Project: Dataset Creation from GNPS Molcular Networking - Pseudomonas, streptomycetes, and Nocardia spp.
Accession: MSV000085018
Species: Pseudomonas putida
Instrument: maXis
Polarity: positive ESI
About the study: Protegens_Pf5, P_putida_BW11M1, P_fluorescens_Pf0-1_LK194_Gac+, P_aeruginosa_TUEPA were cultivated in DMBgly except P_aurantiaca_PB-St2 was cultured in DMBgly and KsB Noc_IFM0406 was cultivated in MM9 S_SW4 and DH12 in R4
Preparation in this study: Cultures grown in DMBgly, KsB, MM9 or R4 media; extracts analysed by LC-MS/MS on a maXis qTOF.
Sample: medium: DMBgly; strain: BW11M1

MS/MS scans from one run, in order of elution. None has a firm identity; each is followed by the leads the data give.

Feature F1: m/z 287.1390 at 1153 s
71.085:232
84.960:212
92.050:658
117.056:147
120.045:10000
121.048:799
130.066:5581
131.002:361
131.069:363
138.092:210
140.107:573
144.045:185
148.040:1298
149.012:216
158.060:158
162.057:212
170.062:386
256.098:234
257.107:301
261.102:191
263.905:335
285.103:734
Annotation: Likely formula C16H18N2O3 ([M+H]+, ion C16H19N2O3+).

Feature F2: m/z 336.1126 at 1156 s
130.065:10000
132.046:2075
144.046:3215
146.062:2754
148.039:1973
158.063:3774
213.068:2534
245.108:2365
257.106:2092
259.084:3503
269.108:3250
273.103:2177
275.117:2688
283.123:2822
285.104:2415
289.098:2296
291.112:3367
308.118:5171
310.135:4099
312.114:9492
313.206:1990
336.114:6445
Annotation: Losses from the precursor: CO to 308.118. Small ions: 130.065 C9H8N+. Possible markers: 130.065 (indole methylene).

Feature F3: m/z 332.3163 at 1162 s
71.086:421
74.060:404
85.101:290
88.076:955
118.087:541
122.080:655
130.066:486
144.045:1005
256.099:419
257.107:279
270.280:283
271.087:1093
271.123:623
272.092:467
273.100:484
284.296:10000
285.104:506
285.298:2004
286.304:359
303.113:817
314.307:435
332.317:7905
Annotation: Small ions: 88.076 C4H10NO+. Formula candidates: C19H42NO3+ (46% of fragment height). The first would be C19H41NO3 as [M+H]+.

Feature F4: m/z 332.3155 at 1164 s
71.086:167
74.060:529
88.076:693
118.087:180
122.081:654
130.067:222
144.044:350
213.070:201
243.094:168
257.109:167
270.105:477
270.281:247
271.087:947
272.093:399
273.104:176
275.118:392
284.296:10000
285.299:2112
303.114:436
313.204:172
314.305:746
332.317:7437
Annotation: Likely formula C19H41NO3 ([M+H]+, ion C19H42NO3+).
Structure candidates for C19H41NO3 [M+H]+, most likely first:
  20% CCCCCCCCCCCCCCC[N+]([O-])(CCO)CCO (in silico)
  80% something else

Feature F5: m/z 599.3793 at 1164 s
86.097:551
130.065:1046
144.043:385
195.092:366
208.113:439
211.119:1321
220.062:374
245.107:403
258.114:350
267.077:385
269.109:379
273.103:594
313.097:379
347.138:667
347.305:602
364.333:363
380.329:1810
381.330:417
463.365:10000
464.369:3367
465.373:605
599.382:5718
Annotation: Small ions: 130.065 C9H8N+, 86.097 C5H12N+.

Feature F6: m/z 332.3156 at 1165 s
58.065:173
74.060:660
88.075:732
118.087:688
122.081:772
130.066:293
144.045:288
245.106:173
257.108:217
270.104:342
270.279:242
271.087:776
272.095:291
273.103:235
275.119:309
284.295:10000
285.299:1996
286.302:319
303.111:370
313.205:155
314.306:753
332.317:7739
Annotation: Likely formula C19H41NO3 ([M+H]+, ion C19H42NO3+).
Structure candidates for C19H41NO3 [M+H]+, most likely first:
  20% CCCCCCCCCCCCCCC[N+]([O-])(CCO)CCO (in silico)
  80% something else

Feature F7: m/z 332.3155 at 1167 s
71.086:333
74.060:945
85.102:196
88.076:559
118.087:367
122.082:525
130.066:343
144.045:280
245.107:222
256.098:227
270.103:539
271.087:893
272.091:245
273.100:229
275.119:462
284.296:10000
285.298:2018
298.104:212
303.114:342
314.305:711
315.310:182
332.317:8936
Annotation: Likely formula C19H41NO3 ([M+H]+, ion C19H42NO3+).
Structure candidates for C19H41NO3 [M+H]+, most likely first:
  20% CCCCCCCCCCCCCCC[N+]([O-])(CCO)CCO (in silico)
  80% something else

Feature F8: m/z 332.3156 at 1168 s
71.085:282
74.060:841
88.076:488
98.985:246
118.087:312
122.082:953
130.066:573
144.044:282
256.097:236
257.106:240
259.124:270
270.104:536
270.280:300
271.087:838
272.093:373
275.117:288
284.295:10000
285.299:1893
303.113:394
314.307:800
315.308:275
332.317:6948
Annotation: Likely formula C19H41NO3 ([M+H]+, ion C19H42NO3+).
Structure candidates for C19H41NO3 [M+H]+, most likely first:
  20% CCCCCCCCCCCCCCC[N+]([O-])(CCO)CCO (in silico)
  80% something else

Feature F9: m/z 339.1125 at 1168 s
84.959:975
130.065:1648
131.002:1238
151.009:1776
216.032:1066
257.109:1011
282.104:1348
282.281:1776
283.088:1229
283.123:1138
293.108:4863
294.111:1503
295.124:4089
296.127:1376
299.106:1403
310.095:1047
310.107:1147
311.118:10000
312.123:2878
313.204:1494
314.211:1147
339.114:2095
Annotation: Losses from the precursor: CO to 311.118, CO2 to 295.124, CH2O2 to 293.108. Small ions: 130.065 C9H8N+. Possible markers: 130.065 (indole methylene). Formula candidates: C22H15N2O2+ (55% of fragment height). The first would be C22H14N2O2 as [M+H]+.

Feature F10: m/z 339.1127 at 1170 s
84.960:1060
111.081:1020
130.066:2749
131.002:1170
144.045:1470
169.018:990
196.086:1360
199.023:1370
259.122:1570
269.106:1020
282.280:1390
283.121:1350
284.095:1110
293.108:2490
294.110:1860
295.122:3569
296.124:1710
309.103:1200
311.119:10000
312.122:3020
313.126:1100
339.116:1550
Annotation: Losses from the precursor: CO to 311.119, CH2O to 309.103, CH2O2 to 293.108. Small ions: 130.066 C9H8N+, 111.081 C7H11O+. Possible markers: 130.066 (indole methylene).

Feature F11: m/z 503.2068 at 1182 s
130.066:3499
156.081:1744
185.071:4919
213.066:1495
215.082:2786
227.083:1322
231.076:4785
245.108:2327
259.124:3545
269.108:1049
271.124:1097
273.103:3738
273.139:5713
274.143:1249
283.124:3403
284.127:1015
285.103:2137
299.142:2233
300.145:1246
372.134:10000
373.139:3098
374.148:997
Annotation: Small ions: 156.081 C11H10N+, 130.066 C9H8N+. Possible markers: 130.066 (indole methylene). Formula candidates: C31H27N4O3+ (91% of fragment height).

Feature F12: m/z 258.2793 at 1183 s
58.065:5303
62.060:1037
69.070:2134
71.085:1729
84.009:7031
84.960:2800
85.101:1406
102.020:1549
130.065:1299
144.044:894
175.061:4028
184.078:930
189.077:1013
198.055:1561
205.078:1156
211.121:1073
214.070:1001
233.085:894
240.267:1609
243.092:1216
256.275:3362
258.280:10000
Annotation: Tentative composition C16H36NO+. This scan alone may not settle the call.

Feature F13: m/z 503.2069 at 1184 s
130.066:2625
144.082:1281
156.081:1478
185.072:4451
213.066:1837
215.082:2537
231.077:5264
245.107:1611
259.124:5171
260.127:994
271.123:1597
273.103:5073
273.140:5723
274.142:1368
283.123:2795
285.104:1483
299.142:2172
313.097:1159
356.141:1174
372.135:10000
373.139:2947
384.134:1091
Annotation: Small ions: 156.081 C11H10N+, 130.066 C9H8N+. Possible markers: 130.066 (indole methylene). Formula candidates: C31H27N4O3+ (91% of fragment height).

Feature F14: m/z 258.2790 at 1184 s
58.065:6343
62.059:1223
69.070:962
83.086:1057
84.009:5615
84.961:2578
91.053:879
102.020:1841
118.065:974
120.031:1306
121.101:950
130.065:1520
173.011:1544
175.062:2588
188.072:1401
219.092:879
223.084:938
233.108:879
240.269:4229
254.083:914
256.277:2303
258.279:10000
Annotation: Losses from the precursor: H2O to 240.269. Tentative composition C16H36NO+.

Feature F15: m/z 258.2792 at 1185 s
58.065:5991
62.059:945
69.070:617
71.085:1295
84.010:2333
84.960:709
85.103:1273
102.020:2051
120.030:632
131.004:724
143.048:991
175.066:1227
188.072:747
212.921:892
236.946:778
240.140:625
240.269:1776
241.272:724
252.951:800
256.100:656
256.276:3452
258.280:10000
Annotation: Losses from the precursor: H2O to 240.269. Tentative composition C16H36NO+.

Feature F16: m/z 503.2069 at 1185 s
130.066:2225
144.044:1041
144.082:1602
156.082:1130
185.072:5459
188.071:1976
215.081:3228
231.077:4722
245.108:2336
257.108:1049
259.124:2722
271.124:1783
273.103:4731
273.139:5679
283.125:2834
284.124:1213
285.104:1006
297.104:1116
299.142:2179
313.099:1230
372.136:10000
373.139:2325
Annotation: Small ions: 156.082 C11H10N+, 144.082 C10H10N+, 130.066 C9H8N+. Possible markers: 130.066 (indole methylene).

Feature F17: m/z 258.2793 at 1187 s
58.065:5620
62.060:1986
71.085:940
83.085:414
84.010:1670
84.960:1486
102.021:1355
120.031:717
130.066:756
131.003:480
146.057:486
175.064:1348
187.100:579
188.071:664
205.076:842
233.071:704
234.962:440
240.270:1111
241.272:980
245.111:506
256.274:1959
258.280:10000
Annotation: Losses from the precursor: H2O to 240.270. Tentative composition C16H36NO+.

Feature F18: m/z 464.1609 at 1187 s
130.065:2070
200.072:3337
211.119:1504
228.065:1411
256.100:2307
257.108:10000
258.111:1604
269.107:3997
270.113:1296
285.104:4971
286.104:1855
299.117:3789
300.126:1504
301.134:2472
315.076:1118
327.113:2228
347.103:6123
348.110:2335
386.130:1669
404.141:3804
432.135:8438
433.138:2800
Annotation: Losses from the precursor: C2H4O2 to 404.141. Small ions: 130.065 C9H8N+. Possible markers: 130.065 (indole methylene). Formula candidates: C25H23FN3O5+ (88% of fragment height).

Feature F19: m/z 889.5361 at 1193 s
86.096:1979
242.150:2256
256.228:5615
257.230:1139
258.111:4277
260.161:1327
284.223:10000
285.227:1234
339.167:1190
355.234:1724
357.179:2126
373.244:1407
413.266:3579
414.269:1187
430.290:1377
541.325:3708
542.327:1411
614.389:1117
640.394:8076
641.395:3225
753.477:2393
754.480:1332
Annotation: Small ions: 86.096 C5H12N+. Possible markers: 86.096 (leucine or isoleucine immonium).

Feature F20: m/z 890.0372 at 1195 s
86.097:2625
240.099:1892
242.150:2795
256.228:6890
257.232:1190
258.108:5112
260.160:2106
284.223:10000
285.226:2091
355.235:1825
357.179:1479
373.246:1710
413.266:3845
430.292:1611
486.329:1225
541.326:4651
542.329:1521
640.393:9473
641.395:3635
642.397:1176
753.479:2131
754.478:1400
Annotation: Small ions: 86.097 C5H12N+. Possible markers: 86.097 (leucine or isoleucine immonium).

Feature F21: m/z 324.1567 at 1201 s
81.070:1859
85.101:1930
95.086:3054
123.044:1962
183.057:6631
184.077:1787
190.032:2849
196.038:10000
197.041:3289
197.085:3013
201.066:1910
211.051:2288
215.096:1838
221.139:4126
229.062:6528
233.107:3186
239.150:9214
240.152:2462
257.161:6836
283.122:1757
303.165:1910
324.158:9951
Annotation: Tentative composition C18H23NNaO3+. This ion alone may not settle the call.

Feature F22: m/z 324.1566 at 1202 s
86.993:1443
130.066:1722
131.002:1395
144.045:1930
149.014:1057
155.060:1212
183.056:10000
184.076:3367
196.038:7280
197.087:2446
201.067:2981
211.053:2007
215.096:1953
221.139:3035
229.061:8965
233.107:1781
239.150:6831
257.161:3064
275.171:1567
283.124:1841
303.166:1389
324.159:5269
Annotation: Unassigned.
